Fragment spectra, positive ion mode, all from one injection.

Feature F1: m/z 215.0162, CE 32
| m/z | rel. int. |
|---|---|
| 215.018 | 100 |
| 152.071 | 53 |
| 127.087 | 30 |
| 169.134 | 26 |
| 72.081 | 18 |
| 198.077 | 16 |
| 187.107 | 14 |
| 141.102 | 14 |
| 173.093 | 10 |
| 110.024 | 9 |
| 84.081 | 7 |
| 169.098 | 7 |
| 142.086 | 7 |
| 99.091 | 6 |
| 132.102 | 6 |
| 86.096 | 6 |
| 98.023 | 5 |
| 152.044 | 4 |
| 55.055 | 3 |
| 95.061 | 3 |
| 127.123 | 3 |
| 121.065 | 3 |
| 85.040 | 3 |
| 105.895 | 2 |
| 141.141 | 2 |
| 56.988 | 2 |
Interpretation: Reads as inorganic or metal-containing ion. A better scan would help confirm this. Estimated probability 0.78. RT 1.7 min.

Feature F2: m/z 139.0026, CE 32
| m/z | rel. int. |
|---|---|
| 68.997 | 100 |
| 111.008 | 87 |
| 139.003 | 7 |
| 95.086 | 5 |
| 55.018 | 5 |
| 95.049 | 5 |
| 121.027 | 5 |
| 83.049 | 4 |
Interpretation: Ion formula probably C6H3O4+. A better scan would help confirm this. Estimated probability 0.83. RT 1.8 min.
Annotated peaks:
139.003 C6H3O4+ (precursor)
111.008 C5H3O3+ (loss of CO)
68.997 C3HO2+ (loss of C3H2O2)
55.018 C3H3O+ (loss of C3O3)
Ranked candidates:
3-hydroxy-7-oxabicyclo[4.1.0]hepta-1(6),3-diene-2,5-dione, O=c1cc(O)c(=O)c2oc1=2 as [M+H]+: 0.04
cyclohex-5-ene-1,2,3,4-tetrone, O=c1ccc(=O)c(=O)c1=O as [M+H]+: 0.03
2,5-Furandicarboxylic acid, O=C(O)c1ccc(C(=O)O)o1 as [M+H-H2O]+: 0.03
not listed: 0.90

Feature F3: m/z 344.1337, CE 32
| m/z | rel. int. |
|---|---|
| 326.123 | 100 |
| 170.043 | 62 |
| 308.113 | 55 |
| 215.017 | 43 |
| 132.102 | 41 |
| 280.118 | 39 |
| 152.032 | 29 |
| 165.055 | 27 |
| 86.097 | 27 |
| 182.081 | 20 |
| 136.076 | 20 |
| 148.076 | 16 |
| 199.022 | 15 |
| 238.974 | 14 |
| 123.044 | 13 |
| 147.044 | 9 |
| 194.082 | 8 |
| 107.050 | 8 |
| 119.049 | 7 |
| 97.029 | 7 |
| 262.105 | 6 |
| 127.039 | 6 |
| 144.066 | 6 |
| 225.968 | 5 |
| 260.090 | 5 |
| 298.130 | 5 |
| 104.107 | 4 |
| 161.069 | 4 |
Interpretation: [M+H]+ of C15H21NO8; probably N-Fructosyl tyrosine, O=C(O)C(Cc1ccc(O)cc1)NCC1(O)OC(CO)C(O)C1O or a near isomer. Class: Carboxylic acids and derivatives. A better scan would help confirm this. Estimated probability 0.82. The spectrum may be mixed. RT 1.8 min.
Annotated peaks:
326.123 C15H20NO7+ (loss of H2O)
308.113 C15H18NO6+ (loss of 2 H2O)
280.118 C14H18NO5+ (loss of CH2O2 + H2O)
194.082 C10H12NO3+
182.081 C9H12NO3+
165.055 C9H9O3+
148.076 C9H10NO+
147.044 C9H7O2+
144.066 C6H10NO3+
136.076 C8H10NO+
132.102 C6H14NO2+
127.039 C6H7O3+
123.044 C7H7O2+
119.049 C8H7O+
107.050 C7H7O+
104.107 C5H14NO+
97.029 C5H5O2+
86.097 C5H12N+
Ranked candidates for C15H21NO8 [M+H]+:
N-Fructosyl tyrosine, O=C(O)C(Cc1ccc(O)cc1)NCC1(O)OC(CO)C(O)C1O: 0.24
N-(1-deoxy-fructopyranos-1-yl)-tyrosine betaine, O=C(O)C(Cc1ccc(O)cc1)NCC1(O)OCC(O)C(O)C1O: 0.14
O=C(O)C(Cc1ccc(O)cc1)NCC(=O)C(O)C(O)C(O)CO: 0.03
not listed: 0.59

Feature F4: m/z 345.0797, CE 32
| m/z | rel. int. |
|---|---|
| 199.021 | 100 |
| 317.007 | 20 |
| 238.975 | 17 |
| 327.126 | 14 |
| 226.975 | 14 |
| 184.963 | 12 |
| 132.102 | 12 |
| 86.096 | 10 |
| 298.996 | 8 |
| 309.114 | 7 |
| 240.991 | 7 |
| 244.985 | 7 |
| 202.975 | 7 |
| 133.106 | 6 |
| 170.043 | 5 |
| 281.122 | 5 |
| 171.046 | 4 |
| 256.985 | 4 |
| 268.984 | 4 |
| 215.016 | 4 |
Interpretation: Reads as iron adduct ion (FeC17H21O4+). Estimated probability 0.76. The spectrum may be mixed. RT 1.8 min.

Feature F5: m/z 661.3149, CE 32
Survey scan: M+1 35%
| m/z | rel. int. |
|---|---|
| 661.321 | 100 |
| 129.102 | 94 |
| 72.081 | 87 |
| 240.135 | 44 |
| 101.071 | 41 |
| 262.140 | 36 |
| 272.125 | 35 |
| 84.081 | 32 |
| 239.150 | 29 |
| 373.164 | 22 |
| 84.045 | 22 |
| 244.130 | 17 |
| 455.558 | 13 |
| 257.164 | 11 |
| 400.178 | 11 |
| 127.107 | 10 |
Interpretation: Low-mass fragments fit 129.102 C6H13N2O+, 101.071 C4H9N2O+, 84.081 C5H10N+, 84.045 C4H6NO+, 72.081 C4H10N+. Possible markers: 84.081 (lysine or pipecolate immonium), 84.045 (glutamate or glutamine fragment). Candidate ion formulas, none certain: C26H45N8O12+ 0.20. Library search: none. RT 1.9 min.

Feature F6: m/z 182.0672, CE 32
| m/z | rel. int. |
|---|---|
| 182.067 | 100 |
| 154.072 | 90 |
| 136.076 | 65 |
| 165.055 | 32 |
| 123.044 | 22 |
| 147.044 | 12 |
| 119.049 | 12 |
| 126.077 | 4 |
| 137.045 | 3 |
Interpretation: Composition C6H8N5O2+; not identified further. The spectrum may be mixed. RT 1.7 min.

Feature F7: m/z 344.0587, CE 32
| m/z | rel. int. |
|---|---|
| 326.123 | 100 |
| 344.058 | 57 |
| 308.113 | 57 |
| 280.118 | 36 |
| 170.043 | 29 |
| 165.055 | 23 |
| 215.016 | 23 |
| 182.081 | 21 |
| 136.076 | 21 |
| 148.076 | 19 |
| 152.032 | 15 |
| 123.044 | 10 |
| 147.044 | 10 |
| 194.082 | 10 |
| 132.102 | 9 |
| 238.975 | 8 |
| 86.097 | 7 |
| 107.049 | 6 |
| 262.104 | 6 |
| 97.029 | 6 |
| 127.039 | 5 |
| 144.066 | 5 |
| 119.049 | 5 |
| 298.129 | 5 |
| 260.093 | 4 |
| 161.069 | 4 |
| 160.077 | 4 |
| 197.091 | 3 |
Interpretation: C11H15NNaO10+; most likely C11H15NO10 as [M+Na]+. No structure assigned. The spectrum may be mixed. RT 1.8 min.

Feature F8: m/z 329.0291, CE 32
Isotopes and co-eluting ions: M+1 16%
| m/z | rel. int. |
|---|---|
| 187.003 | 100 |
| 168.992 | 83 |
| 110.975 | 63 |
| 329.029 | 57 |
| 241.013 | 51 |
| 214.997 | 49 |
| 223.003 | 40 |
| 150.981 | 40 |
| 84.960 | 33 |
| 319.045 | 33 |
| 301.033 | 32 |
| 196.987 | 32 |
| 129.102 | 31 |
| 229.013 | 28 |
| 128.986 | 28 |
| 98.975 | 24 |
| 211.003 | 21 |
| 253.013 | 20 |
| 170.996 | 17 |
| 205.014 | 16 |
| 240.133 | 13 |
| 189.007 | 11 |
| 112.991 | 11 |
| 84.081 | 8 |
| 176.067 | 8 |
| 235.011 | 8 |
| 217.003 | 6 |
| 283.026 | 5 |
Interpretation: Reads as calcium adduct ion (CaC10H13N2O8+). Estimated probability 0.76. RT 1.8 min.

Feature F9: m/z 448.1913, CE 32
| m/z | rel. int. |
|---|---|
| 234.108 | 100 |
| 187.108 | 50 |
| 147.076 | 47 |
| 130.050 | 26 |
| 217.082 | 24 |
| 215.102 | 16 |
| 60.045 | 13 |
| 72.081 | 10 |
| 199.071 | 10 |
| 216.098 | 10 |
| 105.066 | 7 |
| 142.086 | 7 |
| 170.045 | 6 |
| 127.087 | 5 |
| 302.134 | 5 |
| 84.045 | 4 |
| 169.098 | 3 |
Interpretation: Low-mass fragments fit 147.076 C5H11N2O3+, 142.086 C7H12NO2+, 130.050 C5H8NO3+, 127.087 C6H11N2O+, 105.066 C3H9N2O2+, 72.081 C4H10N+, 60.045 C2H6NO+. Candidate ion formulas, none certain: C18H30N3O10+ 0.16. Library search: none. The spectrum may be mixed. RT 1.8 min.

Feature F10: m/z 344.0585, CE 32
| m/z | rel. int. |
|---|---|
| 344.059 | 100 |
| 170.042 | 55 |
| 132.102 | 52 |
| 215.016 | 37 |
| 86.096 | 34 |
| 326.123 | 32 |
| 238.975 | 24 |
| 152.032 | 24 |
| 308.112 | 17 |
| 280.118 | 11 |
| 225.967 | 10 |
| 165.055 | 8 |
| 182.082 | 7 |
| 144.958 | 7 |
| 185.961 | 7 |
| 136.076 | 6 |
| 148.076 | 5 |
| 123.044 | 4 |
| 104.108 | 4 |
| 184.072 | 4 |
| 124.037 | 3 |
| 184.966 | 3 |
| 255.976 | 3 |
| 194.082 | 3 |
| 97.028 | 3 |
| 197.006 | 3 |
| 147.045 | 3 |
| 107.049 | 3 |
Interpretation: C11H15NNaO10+; most likely C11H15NO10 as [M+Na]+. No structure assigned. Class: Carboxylic acids and derivatives. A better scan would help confirm this. Estimated probability 0.88. The spectrum may be mixed. RT 1.8 min.
Annotated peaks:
344.059 C11H15NNaO10+ (precursor)
215.016 C6H8NaO7+
197.006 C6H6NaO6+
182.082 C9H12NO3+
170.042 C5H9NNaO4+
165.055 C9H9O3+
152.032 C5H7NNaO3+
148.076 C9H10NO+
147.045 C9H7O2+
136.076 C8H10NO+
124.037 C4H7NNaO2+
123.044 C7H7O2+
107.049 C7H7O+
97.028 C5H5O2+
86.096 C5H12N+
Ranked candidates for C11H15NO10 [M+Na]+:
O=C(O)CCC(NC(=O)CC(O)(CC(=O)O)C(=O)O)C(=O)O: 0.16
O=C(O)CCC(NC(=O)C(O)(CC(=O)O)CC(=O)O)C(=O)O: 0.05
not listed: 0.79

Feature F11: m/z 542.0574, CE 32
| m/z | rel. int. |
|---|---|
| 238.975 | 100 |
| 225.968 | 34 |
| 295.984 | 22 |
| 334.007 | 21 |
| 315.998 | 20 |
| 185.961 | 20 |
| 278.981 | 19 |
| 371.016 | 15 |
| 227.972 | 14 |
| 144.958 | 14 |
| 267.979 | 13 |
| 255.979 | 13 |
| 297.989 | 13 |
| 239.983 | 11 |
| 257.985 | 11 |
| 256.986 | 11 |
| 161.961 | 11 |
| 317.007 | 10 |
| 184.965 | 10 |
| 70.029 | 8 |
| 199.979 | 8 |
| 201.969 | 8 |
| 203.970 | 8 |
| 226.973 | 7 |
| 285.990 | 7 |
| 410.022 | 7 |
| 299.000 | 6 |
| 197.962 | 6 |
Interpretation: Reads as inorganic or metal-containing ion. Estimated probability 0.80. RT 1.8 min.

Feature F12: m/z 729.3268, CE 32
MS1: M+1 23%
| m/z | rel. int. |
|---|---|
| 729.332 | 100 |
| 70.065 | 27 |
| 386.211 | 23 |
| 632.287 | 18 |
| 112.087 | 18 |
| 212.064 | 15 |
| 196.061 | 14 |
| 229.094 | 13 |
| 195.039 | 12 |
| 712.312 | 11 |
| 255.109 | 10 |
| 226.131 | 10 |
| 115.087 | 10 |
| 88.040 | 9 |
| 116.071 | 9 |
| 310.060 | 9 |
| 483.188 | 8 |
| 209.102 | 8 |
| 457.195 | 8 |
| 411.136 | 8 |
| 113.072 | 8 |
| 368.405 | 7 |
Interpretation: C27H45N12O12+; most likely C27H44N12O12 as [M+H]+. No structure assigned. A better scan would help confirm this. Estimated probability 0.90. RT 1.7 min.
Annotated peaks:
729.332 C27H45N12O12+ (precursor)
255.109 C10H15N4O4+
226.131 C9H16N5O2+
209.102 C8H17O6+
196.061 C9H10NO4+
195.039 C8H7N2O4+
116.071 C5H10NO2+
115.087 C5H11N2O+
113.072 C5H9N2O+
112.087 C5H10N3+
88.040 C3H6NO2+
70.065 C4H8N+
Ranked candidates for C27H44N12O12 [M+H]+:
N=C(N)NCCCC(NC(=O)C(CC(=O)O)NC(=O)C(CC(N)=O)NC(=O)C(N)CC(N)=O)C(=O)NC(CC(N)=O)C(=O)N1CCCC1C(=O)O (in silico): 0.15
not listed: 0.85

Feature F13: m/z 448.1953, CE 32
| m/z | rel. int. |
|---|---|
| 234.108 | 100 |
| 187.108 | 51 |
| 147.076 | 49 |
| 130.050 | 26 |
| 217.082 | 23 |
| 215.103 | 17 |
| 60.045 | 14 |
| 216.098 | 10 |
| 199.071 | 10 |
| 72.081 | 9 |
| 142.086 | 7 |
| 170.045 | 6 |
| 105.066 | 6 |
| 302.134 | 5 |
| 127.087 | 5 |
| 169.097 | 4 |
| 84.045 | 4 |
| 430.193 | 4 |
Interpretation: Candidate ion formulas, none certain: C17H31N5O7P+ 0.80. Top candidate: [M+H]+ of C17H30N5O7P. Assuming C17H31N5O7P+: fragment formulas: 216.098 C8H14N3O4+, 215.103 C9H15N2O4+, 199.071 C8H11N2O4+, 187.108 C8H15N2O3+, 170.045 C7H8NO4+, 169.097 C8H13N2O2+, 147.076 C5H11N2O3+, 130.050 C5H8NO3+, 127.087 C6H11N2O+, 105.066 C3H9N2O2+, 84.045 C4H6NO+, 72.081 C4H10N+, 60.045 C2H6NO+. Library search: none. The spectrum may be mixed. RT 1.8 min.

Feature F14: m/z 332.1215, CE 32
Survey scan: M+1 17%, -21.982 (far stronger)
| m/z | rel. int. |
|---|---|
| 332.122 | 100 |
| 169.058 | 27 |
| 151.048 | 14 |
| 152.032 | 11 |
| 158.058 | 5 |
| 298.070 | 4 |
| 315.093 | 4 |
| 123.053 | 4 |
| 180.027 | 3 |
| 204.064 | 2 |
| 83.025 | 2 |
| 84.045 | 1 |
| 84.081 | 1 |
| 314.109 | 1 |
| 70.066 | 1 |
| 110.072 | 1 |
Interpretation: [M+Na]+ of C14H19N3O5; probably tyrosylglutamine, NC(=O)CCC(NC(=O)C(N)Cc1ccc(O)cc1)C(=O)O or a near isomer. Class: Carboxylic acids and derivatives. Estimated probability 0.74. RT 1.7 min.
Annotated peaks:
332.122 C14H19N3NaO5+ (precursor)
180.027 C6H7NNaO4+
169.058 C5H10N2NaO3+
158.058 C8H9NNaO+
152.032 C5H7NNaO3+
151.048 C5H8N2NaO2+
123.053 C4H8N2NaO+
84.081 C5H10N+
84.045 C4H6NO+
83.025 C3H3N2O+
70.066 C4H8N+
Ranked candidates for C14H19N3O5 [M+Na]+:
tyrosylglutamine, NC(=O)CCC(NC(=O)C(N)Cc1ccc(O)cc1)C(=O)O: 0.74
not listed: 0.26

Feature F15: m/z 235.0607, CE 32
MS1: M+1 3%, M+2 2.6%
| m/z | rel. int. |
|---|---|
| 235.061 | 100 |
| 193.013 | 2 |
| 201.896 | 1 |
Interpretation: Reads as iron adduct ion (FeC6H17N3O3+). A better scan would help confirm this. Estimated probability 0.80. RT 1.8 min.

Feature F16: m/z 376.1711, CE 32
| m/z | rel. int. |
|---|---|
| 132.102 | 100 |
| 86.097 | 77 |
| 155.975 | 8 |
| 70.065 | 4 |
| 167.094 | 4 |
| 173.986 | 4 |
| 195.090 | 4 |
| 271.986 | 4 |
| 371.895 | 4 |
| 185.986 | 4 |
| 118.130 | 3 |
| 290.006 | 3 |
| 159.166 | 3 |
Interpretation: Ion formula probably C15H26N3O8+. This spectrum alone may not be enough to confirm it. Estimated probability 0.73. RT 1.8 min.
Annotated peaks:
132.102 C6H14NO2+
86.097 C5H12N+
70.065 C4H8N+

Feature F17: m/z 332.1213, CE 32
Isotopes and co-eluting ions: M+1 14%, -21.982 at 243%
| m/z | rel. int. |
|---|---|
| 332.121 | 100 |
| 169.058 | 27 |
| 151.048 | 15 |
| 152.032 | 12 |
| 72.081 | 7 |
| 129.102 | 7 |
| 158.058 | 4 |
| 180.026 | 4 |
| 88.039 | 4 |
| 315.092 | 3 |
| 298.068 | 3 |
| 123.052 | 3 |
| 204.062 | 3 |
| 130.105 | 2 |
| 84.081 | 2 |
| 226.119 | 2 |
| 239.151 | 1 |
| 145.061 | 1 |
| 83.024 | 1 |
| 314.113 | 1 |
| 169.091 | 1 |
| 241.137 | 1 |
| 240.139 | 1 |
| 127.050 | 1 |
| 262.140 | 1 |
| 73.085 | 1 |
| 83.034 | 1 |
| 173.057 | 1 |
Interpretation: [M+Na]+ of C14H19N3O5; probably tyrosylglutamine, NC(=O)CCC(NC(=O)C(N)Cc1ccc(O)cc1)C(=O)O or a near isomer. Class: Carboxylic acids and derivatives. Estimated probability 0.71. RT 1.8 min.
Annotated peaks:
332.121 C14H19N3NaO5+ (precursor)
226.119 C10H16N3O3+
204.062 C6H10N3O5+
180.026 C6H7NNaO4+
169.058 C5H10N2NaO3+
158.058 C8H9NNaO+
152.032 C5H7NNaO3+
151.048 C5H8N2NaO2+
145.061 C5H9N2O3+
129.102 C6H13N2O+
127.050 C5H7N2O2+
123.052 C4H8N2NaO+
88.039 C3H6NO2+
84.081 C5H10N+
83.024 C3H3N2O+
72.081 C4H10N+
Ranked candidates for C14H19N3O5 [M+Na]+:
tyrosylglutamine, NC(=O)CCC(NC(=O)C(N)Cc1ccc(O)cc1)C(=O)O: 0.71
not listed: 0.29

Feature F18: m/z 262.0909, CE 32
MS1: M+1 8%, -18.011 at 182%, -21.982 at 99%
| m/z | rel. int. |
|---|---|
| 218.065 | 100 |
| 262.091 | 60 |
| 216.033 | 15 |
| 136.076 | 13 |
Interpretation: [M+Na]+ of C9H13N5O3; best candidate, uncertain: Dihydrobiopterin, CC(O)C(O)C1=Nc2c([nH]c(N)nc2=O)NC1. Estimated probability 0.63. RT 1.8 min.
Annotated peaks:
262.091 C9H13N5NaO3+ (precursor)
218.065 C7H9N5NaO2+ (loss of C2H4O)
Ranked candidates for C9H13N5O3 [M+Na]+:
Dihydrobiopterin, CC(O)C(O)C1=Nc2c([nH]c(N)nc2=O)NC1: 0.63
not listed: 0.37

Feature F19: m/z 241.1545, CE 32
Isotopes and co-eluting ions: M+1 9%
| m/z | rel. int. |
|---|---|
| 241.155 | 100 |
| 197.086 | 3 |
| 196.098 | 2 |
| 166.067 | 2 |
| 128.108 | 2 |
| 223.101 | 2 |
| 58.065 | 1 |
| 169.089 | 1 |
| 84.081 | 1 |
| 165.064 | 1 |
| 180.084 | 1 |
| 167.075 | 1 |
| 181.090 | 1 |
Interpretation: Composition C12H21N2O3+; not identified further. A better scan would help confirm this. RT 1.8 min.

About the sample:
Organism or sample type: Homo sapiens
MS platform: Thermo Q Exactive HF-X Orbitrap
Material: seminal plasma
Birth outcome: Not-live birth
Clinical group: normal semen quality
Sample: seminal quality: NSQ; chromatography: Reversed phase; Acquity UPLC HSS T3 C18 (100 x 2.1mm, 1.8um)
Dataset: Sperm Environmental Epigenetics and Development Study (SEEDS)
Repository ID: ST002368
